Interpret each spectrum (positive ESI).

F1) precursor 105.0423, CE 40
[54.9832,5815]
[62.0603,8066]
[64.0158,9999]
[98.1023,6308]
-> Best ion formula, uncertain: C4H6N2Na+. Some main peaks are unassigned, so the spectrum may be mixed. Observed at 130 s.

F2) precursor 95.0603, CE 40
[54.0342,9999] C3H4N+ (loss of C2H3N)
[63.8152,604]
[91.1114,624]
[95.0605,5776] precursor
-> The ion is C5H7N2+. Observed at 132 s.

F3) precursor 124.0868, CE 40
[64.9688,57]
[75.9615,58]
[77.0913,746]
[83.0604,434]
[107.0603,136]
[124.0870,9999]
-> The ion is C6H10N3+. Observed at 132 s.

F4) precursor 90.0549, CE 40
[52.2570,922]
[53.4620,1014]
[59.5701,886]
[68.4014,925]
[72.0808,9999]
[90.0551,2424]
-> The ion is C3H8NO2+. This scan alone may not settle the call. Some main peaks are unassigned, so the spectrum may be mixed. Observed at 139 s.

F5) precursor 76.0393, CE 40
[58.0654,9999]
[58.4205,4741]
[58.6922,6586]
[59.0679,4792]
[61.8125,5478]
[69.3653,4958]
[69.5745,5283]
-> Best ion formula, uncertain: C2H6NO2+. Some main peaks are unassigned, so the spectrum may be mixed. Observed at 141 s.

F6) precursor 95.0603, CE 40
[53.7290,528]
[54.0342,9999] C3H4N+ (loss of C2H3N)
[57.2272,593]
[95.0602,5556] precursor
-> The ion is C5H7N2+. This scan alone may not settle the call. Observed at 144 s.

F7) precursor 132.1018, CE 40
[69.0700,764] C5H9+ (loss of CH5NO2)
[86.0964,9999] C5H12N+ (loss of CH2O2)
-> [M+H]+ of C6H13NO2; a weak lead is Isoleucine, CCC(C)C(N)C(=O)O or something close to it. Likely class: Carboxylic acids and derivatives. Observed at 150 s.
Possible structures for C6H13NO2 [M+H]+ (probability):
  Isoleucine, CCC(C)C(N)C(=O)O (32%)
  Leucine, CC(C)CC(N)C(=O)O (9%)
  Norleucine, CCCCC(N)C(=O)O (3%)
  something else (56%)

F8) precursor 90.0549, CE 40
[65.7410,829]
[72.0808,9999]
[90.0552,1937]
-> The ion is C3H8NO2+. This scan alone may not settle the call. Some main peaks are unassigned, so the spectrum may be mixed. Observed at 151 s.

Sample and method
Organism: Mus musculus
MS platform: Thermo Q Exactive Orbitrap
Sample metadata: treatment: vehicle (saline, oral gavage); time: 2 hours after treatment; material: tumor interstitial fluid (pancreatic ductal adenocarcinoma); chromatography: HILIC; XBridge Amide (100 x 4.6mm,3.5um)
Project: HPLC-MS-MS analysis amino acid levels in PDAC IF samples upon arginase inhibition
